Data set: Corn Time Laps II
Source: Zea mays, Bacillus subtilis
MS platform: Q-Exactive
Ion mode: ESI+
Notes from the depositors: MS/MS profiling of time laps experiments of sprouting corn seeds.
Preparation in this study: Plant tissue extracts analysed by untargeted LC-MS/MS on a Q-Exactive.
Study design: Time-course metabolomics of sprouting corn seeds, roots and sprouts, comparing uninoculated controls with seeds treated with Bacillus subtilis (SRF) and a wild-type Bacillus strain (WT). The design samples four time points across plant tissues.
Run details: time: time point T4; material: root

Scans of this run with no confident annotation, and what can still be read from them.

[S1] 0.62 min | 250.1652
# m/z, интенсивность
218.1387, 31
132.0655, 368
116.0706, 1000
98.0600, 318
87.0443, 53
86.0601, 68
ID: Best ion formula, uncertain: C11H24NO5+.
Candidates for C11H23NO5 [M+H]+, with the chance of each: 1,4,7,10,13-pentaoxacyclopentadec-2-ylmethanamine, NCC1COCCOCCOCCOCCO1: 24%; CC(CO)OCC(C)OCC(O)CC(=O)CN: 7%; not listed: 69%
Peak formulas, by exact mass: 132.0655 C5H10NO3+; 116.0706 C5H10NO2+; 98.0600 C5H8NO+; 87.0443 C4H7O2+; 86.0601 C4H8NO+

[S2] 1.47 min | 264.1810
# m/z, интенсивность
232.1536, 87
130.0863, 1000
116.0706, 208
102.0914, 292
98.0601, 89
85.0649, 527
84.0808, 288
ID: Best ion formula, uncertain: C12H26NO5+. Likely class: Carboxylic acids and derivatives.
Peak formulas, by exact mass: 232.1536 C11H22NO4+ (CH4O lost); 130.0863 C6H12NO2+; 116.0706 C5H10NO2+; 102.0914 C5H12NO+; 98.0601 C5H8NO+; 85.0649 C5H9O+; 84.0808 C5H10N+

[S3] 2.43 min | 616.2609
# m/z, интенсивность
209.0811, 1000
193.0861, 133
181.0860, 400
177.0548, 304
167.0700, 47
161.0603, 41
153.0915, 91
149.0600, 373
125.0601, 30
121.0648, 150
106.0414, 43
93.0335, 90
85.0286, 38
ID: Tentatively COc1cc(C=CCO)cc(OC)c1OC(CO)C(O)c1cc(OC)c(OC2OC(CO)C(O)C(O)C2O)c(OC)c1 or a related isomer (C28H38O14, [M+NH4]+). Likely class: Lignan glycosides.
Candidates for C28H38O14 [M+NH4]+, with the chance of each: COc1cc(C=CCO)cc(OC)c1OC(CO)C(O)c1cc(OC)c(OC2OC(CO)C(O)C(O)C2O)c(OC)c1: 11%; COc1cc(C(O)C(COC2OC(CO)C(O)C(O)C2O)Oc2c(OC)cc(C=CCO)cc2OC)cc(OC)c1O: 9%; COc1cc(C(O)C(CO)Oc2c(OC)cc(C=CCOC3OC(CO)C(O)C(O)C3O)cc2OC)cc(OC)c1O: 4%; COc1cc(C(O)C(COC2C(O)OC(CO)C(O)C2O)Oc2c(OC)cc(C=CCO)cc2OC)cc(OC)c1O: 3%; not listed: 73%
Peak formulas, by exact mass: 209.0811 C11H13O4+; 193.0861 C11H13O3+; 181.0860 C10H13O3+; 177.0548 C10H9O3+; 167.0700 C9H11O3+; 161.0603 C10H9O2+; 153.0915 C9H13O2+; 149.0600 C9H9O2+; 121.0648 C8H9O+; 93.0335 C6H5O+

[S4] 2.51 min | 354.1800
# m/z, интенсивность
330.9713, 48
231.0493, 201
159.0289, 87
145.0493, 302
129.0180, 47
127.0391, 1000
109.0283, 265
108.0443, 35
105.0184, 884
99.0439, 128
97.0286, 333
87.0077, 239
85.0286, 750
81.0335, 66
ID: By mass alone: 105.0184 C3H5O4+, 87.0077 C3H3O3+, 85.0286 C4H5O2+.

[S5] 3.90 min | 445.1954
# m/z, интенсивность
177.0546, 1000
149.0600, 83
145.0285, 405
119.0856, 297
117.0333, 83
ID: By mass alone: 119.0856 C9H11+. Ranked ion formulas (unconfirmed): C23H29N2O7+ (96% of fragment height).

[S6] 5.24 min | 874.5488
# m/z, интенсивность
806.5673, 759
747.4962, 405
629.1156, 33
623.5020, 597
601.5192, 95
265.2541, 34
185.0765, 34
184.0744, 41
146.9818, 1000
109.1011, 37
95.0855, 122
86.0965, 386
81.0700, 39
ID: By mass alone: 95.0855 C7H11+, 86.0965 C5H12N+.

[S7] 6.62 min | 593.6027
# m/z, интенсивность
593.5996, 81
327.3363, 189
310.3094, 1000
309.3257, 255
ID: Likely CCCCCCCCCCCCCCCCCC(=O)NCCNC(=O)CCCCCCCCCCCCCCCCC or a close isomer (C38H76N2O2, [M+H]+).
Candidates for C38H76N2O2 [M+H]+, with the chance of each: CCCCCCCCCCCCCCCCCC(=O)NCCNC(=O)CCCCCCCCCCCCCCCCC: 75%; not listed: 25%
Peak formulas, by exact mass: 593.5996 C38H77N2O2+ precursor; 327.3363 C20H43N2O+; 310.3094 C20H40NO+; 309.3257 C20H41N2+
